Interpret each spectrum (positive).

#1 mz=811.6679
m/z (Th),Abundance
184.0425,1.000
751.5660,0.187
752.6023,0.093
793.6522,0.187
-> Tentative composition C47H92N2O6P+. This scan alone may not settle the call. Retention 22.5 min.

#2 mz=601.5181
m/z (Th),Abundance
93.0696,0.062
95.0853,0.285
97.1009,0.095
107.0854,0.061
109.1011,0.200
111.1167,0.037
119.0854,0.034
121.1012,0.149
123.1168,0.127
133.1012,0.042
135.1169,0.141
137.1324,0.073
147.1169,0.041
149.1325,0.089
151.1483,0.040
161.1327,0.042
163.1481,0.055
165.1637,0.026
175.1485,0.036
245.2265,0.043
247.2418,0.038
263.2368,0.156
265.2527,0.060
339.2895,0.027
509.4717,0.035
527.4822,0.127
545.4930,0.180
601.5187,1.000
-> Tentative composition C39H69O4+. Confidence 0.85. Retention 22.5 min.
Peak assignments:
m/z 601.5187 C39H69O4+ (precursor)
m/z 545.4930 C36H65O3+ (loss of C3H4O)
m/z 527.4822 C36H63O2+ (loss of C3H6O2)
m/z 509.4717 C36H61O+ (loss of C3H8O3)
m/z 339.2895 C21H39O3+
m/z 265.2527 C18H33O+
m/z 263.2368 C18H31O+
m/z 247.2418 C18H31+
m/z 245.2265 C18H29+
m/z 175.1485 C13H19+
m/z 165.1637 C12H21+
m/z 163.1481 C12H19+
m/z 161.1327 C12H17+
m/z 151.1483 C11H19+
m/z 149.1325 C11H17+
m/z 147.1169 C11H15+
m/z 137.1324 C10H17+
m/z 135.1169 C10H15+
m/z 133.1012 C10H13+
m/z 123.1168 C9H15+
m/z 121.1012 C9H13+
m/z 119.0854 C9H11+
m/z 111.1167 C8H15+
m/z 109.1011 C8H13+
m/z 107.0854 C8H11+
m/z 97.1009 C7H13+
m/z 95.0853 C7H11+
m/z 93.0696 C7H9+

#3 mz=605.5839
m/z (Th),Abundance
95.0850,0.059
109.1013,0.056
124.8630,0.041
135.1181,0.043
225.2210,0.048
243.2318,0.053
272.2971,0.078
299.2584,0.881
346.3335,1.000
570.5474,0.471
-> Reads as inorganic or metal-containing ion. This scan alone may not settle the call. Confidence 0.78. Retention 22.7 min.

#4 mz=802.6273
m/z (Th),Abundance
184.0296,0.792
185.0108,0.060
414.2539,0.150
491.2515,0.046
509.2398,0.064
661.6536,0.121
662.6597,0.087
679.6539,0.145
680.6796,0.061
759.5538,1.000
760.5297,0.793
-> Tentative composition C45H89NO8P+. This scan alone may not settle the call. Much of the strong signal is not assigned to this ion. Retention 22.8 min.

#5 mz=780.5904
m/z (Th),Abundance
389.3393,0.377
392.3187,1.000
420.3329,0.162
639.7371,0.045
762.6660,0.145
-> Tentative composition C45H83NO7P+. This scan alone may not settle the call. Confidence 0.89. Retention 22.9 min.

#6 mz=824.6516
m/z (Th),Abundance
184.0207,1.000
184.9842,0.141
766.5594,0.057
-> Tentative composition C48H91NO7P+. Much of the strong signal is not assigned to this ion. Retention 23.1 min.

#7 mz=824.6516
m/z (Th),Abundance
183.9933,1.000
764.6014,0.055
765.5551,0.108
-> Tentative composition C48H91NO7P+. This scan alone may not settle the call. Retention 23.1 min.

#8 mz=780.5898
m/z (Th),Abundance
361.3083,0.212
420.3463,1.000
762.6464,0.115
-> Tentative composition C45H83NO7P+. This scan alone may not settle the call. Confidence 0.71. Retention 23.1 min.
Peak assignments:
m/z 420.3463 C26H46NO3+

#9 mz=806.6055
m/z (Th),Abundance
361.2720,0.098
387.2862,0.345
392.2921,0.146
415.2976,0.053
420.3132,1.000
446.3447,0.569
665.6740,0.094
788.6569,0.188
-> The ion is C47H85NO7P+. Class: Glycerophospholipids. This scan alone may not settle the call. Confidence 0.97. Retention 23.1 min.
Peak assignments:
m/z 392.2921 C20H43NO4P+

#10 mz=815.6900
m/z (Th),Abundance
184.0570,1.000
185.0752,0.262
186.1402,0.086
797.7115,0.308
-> Tentative composition C47H94N2O6P+. What was isolated is the M+2 isotope of that ion. Retention 23.2 min.

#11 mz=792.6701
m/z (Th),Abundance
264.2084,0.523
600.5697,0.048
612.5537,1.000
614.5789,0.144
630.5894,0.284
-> Probably HexCer 42:2;O2, C48H91NO8, as [M+H-H2O]+. This scan alone may not settle the call. Confidence 0.75. Retention 23.5 min.
Peak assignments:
m/z 614.5789 C45H74+•
m/z 612.5537 C37H74NO5+
m/z 600.5697 C40H74NO2+
m/z 264.2084 C17H28O2+•

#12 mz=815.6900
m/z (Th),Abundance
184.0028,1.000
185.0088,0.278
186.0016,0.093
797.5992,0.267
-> Tentative composition C47H94N2O6P+. What was isolated is the M+2 isotope of that ion. Retention 23.5 min.

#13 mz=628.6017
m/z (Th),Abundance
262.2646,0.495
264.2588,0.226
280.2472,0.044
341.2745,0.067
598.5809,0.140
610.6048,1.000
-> The ion is C42H78NO2+. This scan alone may not settle the call. Much of the strong signal is not assigned to this ion. Retention 23.7 min.

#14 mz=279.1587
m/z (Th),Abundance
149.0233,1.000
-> [M+H]+ of C16H22O4; a weak lead is Dibutyl phthalate, CCCCOC(=O)c1ccccc1C(=O)OCCCC or something close to it. Confidence 0.52. Retention 23.9 min.
Peak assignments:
m/z 149.0233 C8H5O3+
Possible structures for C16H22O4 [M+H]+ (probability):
Dibutyl phthalate, CCCCOC(=O)c1ccccc1C(=O)OCCCC 0.52
Diisobutyl phthalate, CC(C)COC(=O)c1ccccc1C(=O)OCC(C)C 0.07
MEHP, CCCCC(CC)COC(=O)c1ccccc1C(=O)O 0.05
none of these 0.36

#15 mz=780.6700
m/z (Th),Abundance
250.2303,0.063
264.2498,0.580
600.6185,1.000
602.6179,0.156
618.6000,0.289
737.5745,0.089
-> The ion is C47H90NO7+. This scan alone may not settle the call. Retention 24.0 min.

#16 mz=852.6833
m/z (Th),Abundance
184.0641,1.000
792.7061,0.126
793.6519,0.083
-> Tentative composition C50H95NO7P+. This scan alone may not settle the call. Confidence 0.79. Retention 24.0 min.

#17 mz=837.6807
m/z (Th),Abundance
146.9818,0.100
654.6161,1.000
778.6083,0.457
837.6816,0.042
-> Probably SM 42:1;O2, C47H95N2O6P, as [M+Na]+. Confidence 0.83. Retention 24.1 min.
Peak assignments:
m/z 837.6816 C47H95N2NaO6P+ (precursor)
m/z 778.6083 C44H86NNaO6P+ (loss of C3H9N)
m/z 146.9818 C2H5NaO4P+

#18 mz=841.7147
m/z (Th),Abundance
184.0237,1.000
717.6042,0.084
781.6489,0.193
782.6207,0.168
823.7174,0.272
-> Tentative composition C49H98N2O6P+. This scan alone may not settle the call. Retention 24.2 min.

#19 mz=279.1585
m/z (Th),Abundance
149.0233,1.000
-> C16H23O4+; most likely C16H22O4 as [M+H]+. No structure assigned. Class: Benzene and substituted derivatives. Confidence 0.80. Retention 24.4 min.
Peak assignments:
m/z 149.0233 C8H5O3+
Possible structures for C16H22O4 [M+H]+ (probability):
Dibutyl phthalate, CCCCOC(=O)c1ccccc1C(=O)OCCCC 0.29
Diisobutyl phthalate, CC(C)COC(=O)c1ccccc1C(=O)OCC(C)C 0.09
Octyl hydrogen phthalate, CCCCCCCCOC(=O)c1ccccc1C(=O)O 0.07
none of these 0.55

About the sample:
Organism or sample type: Homo sapiens
Mass spectrometer: LTQ Velos ETD
Method: LC-MS/MS lipidomics, positive mode
Clinical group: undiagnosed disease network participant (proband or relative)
Material: blood plasma
Dataset: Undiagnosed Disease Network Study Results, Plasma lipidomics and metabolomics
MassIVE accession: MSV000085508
